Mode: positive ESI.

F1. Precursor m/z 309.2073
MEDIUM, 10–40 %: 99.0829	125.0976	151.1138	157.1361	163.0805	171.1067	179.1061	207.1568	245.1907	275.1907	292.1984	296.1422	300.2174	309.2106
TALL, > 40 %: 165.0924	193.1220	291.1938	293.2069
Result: Composition C18H29O4+; not identified further. Elutes at 5.9 min.

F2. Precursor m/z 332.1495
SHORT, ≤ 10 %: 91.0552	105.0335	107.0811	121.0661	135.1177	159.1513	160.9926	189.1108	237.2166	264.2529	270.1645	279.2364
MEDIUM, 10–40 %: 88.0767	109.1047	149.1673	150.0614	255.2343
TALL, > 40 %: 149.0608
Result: Ion formula probably C18H22NO5+. Elutes at 5.9 min.
Assigned peaks: 189.1108: C9H17O4+ | 149.0608: C9H9O2+ | 135.1177: C10H15+ | 121.0661: C8H9O+ | 105.0335: C7H5O+ | 91.0552: C7H7+ | 88.0767: C4H10NO+

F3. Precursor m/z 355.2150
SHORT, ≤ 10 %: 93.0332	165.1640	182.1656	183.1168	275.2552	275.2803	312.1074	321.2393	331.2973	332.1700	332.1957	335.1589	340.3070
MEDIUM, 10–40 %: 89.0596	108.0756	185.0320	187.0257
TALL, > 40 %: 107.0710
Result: Likely 2-(2-dodecoxyethoxy)ethyl hydrogen sulfate, CCCCCCCCCCCCOCCOCCOS(=O)(=O)O or a close isomer (C16H34O6S, [M+H]+). Class: Organic sulfuric acids and derivatives. This scan alone may not settle the call. Elutes at 5.9 min.
Assigned peaks: 187.0257: C4H11O6S+ | 183.1168: C14H15+ | 165.1640: C12H21+ | 107.0710: C4H11O3+ | 93.0332: C6H5O+ | 89.0596: C4H9O2+
Structure candidates for C16H34O6S [M+H]+, most likely first: 2-(2-dodecoxyethoxy)ethyl hydrogen sulfate, CCCCCCCCCCCCOCCOCCOS(=O)(=O)O (71%) | other (29%)

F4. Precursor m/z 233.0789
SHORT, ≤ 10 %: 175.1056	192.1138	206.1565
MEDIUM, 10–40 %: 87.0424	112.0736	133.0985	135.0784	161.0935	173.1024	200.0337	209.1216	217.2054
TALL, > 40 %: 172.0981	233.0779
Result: Ion formula probably C11H14NaO4+. This ion alone may not settle the call. Elutes at 5.9 min.

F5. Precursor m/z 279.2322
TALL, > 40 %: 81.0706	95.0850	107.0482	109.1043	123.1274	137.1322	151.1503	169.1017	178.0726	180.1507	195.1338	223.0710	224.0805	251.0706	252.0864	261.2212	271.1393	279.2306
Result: Composition C18H31O2+; not identified further. Much of the strong signal is not assigned to this ion. Elutes at 6.0 min.

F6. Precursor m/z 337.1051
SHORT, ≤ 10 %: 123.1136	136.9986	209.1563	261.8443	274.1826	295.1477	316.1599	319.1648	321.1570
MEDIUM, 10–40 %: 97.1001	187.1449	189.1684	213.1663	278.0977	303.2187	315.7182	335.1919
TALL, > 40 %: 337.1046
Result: Ion formula probably C18H18NaO5+. This ion alone may not settle the call. Elutes at 6.1 min.

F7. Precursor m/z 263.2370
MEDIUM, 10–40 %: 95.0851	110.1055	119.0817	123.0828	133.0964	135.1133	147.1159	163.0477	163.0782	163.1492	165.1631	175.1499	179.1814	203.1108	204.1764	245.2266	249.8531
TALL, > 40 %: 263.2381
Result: Composition C18H31O+; not identified further. Elutes at 6.2 min.

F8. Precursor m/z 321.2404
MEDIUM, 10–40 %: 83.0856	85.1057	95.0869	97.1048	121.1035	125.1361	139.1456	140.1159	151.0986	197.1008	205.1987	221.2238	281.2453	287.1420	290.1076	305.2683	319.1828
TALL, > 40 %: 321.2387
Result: Small ions: 95.0869 C7H11+, 83.0856 C6H11+. Elutes at 6.2 min.

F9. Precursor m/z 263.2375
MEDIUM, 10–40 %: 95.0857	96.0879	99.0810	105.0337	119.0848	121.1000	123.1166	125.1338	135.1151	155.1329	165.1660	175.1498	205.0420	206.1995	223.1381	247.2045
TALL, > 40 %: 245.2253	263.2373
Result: Composition C18H31O+; not identified further. Elutes at 6.3 min.

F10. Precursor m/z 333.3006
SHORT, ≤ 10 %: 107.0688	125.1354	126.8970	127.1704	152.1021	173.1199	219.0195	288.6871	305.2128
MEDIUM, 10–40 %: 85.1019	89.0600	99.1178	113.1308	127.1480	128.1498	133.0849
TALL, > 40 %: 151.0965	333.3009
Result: Ion formula probably C19H41O4+. This scan alone may not settle the call. Elutes at 6.8 min.
Assigned peaks: 333.3009: C19H41O4+ (precursor) | 151.0965: C6H15O4+ | 127.1480: C9H19+ | 99.1178: C7H15+ | 85.1019: C6H13+
Structure candidates for C19H40O4 [M+H]+, most likely first: 2-[2-(2-tridecoxyethoxy)ethoxy]ethanol, CCCCCCCCCCCCCOCCOCCOCCO (24%) | other (76%)

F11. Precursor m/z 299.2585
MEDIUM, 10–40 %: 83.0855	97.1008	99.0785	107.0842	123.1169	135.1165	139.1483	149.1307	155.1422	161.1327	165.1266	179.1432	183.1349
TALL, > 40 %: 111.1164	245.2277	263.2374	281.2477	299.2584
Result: Composition C18H35O3+; not identified further. Elutes at 6.9 min.
Assigned peaks: 299.2584: C18H35O3+ (precursor) | 281.2477: C18H33O2+ loss of H2O | 263.2374: C18H31O+ loss of 2 H2O | 245.2277: C18H29+ loss of 3 H2O | 161.1327: C12H17+ | 155.1422: C10H19O+ | 139.1483: C10H19+ | 135.1165: C10H15+ | 123.1169: C9H15+ | 111.1164: C8H15+ | 107.0842: C8H11+ | 97.1008: C7H13+ | 83.0855: C6H11+

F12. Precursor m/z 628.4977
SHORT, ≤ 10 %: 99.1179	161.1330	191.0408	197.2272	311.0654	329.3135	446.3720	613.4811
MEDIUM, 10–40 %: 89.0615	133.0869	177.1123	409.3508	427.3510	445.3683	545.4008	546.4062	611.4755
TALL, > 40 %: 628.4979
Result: Ion formula probably C32H70NO10+. This scan alone may not settle the call. Elutes at 7.0 min.

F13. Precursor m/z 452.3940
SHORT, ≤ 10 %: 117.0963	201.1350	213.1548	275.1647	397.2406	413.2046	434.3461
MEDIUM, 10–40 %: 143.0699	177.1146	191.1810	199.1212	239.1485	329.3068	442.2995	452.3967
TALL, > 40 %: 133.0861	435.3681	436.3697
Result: C24H54NO6+; most likely C24H50O6 as [M+NH4]+. No structure assigned. Class: Organooxygen compounds. This scan alone may not settle the call. Elutes at 7.0 min.
Assigned peaks: 452.3967: C24H54NO6+ (precursor) | 435.3681: C24H51O6+ loss of NH3 | 239.1485: C10H23O6+ | 191.1810: C14H23+ | 143.0699: C7H11O3+
Structure candidates for C24H50O6 [M+NH4]+, most likely first: CCCCCCCCCCCCCCOCCOCCOCCOCCOCCO (42%) | other (58%)

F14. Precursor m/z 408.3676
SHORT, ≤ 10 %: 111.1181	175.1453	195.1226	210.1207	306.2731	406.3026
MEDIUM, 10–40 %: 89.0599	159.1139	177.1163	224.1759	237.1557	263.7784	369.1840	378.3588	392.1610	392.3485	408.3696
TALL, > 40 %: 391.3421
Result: Tentatively 2-[2-[2-(2-tetradecoxyethoxy)ethoxy]ethoxy]ethanol, CCCCCCCCCCCCCCOCCOCCOCCOCCO or a related isomer (C22H46O5, [M+NH4]+). Class: Organooxygen compounds. This scan alone may not settle the call. Elutes at 7.0 min.
Assigned peaks: 408.3696: C22H50NO5+ (precursor) | 391.3421: C22H47O5+ loss of NH3 | 195.1226: C8H19O5+ | 111.1181: C8H15+
Structure candidates for C22H46O5 [M+NH4]+, most likely first: 2-[2-[2-(2-tetradecoxyethoxy)ethoxy]ethoxy]ethanol, CCCCCCCCCCCCCCOCCOCCOCCOCCO (55%) | other (45%)

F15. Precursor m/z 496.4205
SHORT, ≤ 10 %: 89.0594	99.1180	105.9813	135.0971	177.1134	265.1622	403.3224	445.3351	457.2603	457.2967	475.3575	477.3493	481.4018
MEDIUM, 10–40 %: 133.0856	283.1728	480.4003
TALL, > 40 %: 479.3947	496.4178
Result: Ion formula probably C26H58NO7+. This scan alone may not settle the call. Elutes at 7.1 min.
Assigned peaks: 496.4178: C26H58NO7+ (precursor) | 479.3947: C26H55O7+ loss of NH3 | 283.1728: C12H27O7+ | 99.1180: C7H15+
Structure candidates for C26H54O7 [M+NH4]+, most likely first: 3,6,9,12,15,18-Hexaoxadotriacontan-1-ol, CCCCCCCCCCCCCCOCCOCCOCCOCCOCCOCCO (28%) | other (72%)

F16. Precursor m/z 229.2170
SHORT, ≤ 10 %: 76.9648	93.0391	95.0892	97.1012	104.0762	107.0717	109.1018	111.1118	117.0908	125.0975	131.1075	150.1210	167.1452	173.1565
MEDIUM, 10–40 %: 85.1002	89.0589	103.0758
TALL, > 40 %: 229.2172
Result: Probably FA 14:0, C14H28O2, as [M+H]+. Elutes at 7.1 min.
Assigned peaks: 229.2172: C14H29O2+ (precursor) | 131.1075: C7H15O2+ loss of C7H14 | 125.0975: C8H13O+ | 117.0908: C6H13O2+ | 109.1018: C8H13+ | 103.0758: C5H11O2+ | 97.1012: C7H13+ | 85.1002: C6H13+

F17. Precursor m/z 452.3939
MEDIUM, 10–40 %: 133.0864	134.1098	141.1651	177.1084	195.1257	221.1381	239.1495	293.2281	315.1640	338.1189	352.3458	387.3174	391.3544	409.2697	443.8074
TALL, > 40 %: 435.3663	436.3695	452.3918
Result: Composition C24H54NO6+; not identified further. This scan alone may not settle the call. Elutes at 7.1 min.

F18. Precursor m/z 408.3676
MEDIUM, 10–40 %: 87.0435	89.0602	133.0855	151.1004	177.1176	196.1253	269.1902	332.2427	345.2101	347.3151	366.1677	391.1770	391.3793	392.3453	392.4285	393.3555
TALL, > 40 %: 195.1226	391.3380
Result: Ion formula probably C22H50NO5+. Elutes at 7.1 min.

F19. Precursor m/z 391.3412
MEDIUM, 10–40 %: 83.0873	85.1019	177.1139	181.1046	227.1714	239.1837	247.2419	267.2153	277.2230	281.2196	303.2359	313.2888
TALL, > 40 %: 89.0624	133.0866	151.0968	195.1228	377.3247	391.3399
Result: Ion formula probably C22H47O5+. This scan alone may not settle the call. Elutes at 7.1 min.

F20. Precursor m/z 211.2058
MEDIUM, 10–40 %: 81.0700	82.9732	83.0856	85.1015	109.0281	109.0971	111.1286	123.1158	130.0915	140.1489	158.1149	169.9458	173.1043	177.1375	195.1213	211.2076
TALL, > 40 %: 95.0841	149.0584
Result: Ion formula probably C14H27O+. Much of the strong signal is not assigned to this ion. Elutes at 7.2 min.

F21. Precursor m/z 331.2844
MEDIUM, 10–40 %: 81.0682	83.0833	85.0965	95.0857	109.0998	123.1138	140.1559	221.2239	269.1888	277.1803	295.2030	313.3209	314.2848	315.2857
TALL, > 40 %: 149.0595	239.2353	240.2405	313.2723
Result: Composition C19H39O4+; not identified further. Elutes at 7.3 min.

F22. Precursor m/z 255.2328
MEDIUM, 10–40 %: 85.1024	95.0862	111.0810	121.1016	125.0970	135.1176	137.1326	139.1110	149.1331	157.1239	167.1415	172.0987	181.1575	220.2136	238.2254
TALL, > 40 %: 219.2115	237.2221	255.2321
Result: Probably FA 16:1, C16H30O2, as [M+H]+. Elutes at 7.3 min.
Assigned peaks: 255.2321: C16H31O2+ (precursor) | 237.2221: C16H29O+ loss of H2O | 219.2115: C16H27+ loss of 2 H2O | 181.1575: C12H21O+ loss of C4H10O | 157.1239: C9H17O2+ loss of C7H14 | 139.1110: C9H15O+ | 137.1326: C10H17+ | 135.1176: C10H15+ | 125.0970: C8H13O+ | 121.1016: C9H13+ | 111.0810: C7H11O+ | 95.0862: C7H11+ | 85.1024: C6H13+

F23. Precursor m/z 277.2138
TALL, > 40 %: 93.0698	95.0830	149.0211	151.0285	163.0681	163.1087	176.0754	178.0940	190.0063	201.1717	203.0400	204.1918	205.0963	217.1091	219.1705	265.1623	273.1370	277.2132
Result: Composition C16H30NaO2+; not identified further. This ion alone may not settle the call. Much of the strong signal is not assigned to this ion. Elutes at 7.3 min.

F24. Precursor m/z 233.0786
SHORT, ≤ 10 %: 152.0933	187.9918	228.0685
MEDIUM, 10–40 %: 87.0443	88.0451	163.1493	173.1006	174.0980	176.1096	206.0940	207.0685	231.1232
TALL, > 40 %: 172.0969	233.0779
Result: Small ions: 87.0443 C4H7O2+. Elutes at 7.3 min.

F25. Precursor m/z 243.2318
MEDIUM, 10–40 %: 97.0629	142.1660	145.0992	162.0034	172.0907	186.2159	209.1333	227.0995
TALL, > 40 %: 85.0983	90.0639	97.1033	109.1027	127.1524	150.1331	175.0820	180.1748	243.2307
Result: Composition C15H31O2+; not identified further. This scan alone may not settle the call. Much of the strong signal is not assigned to this ion. Elutes at 7.4 min.

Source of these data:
Species: Homo sapiens
Mass spectrometer: maXis (Bruker Daltonics maXis series)
Preparation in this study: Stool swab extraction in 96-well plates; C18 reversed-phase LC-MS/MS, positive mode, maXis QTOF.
Sample: material: human stool
Project: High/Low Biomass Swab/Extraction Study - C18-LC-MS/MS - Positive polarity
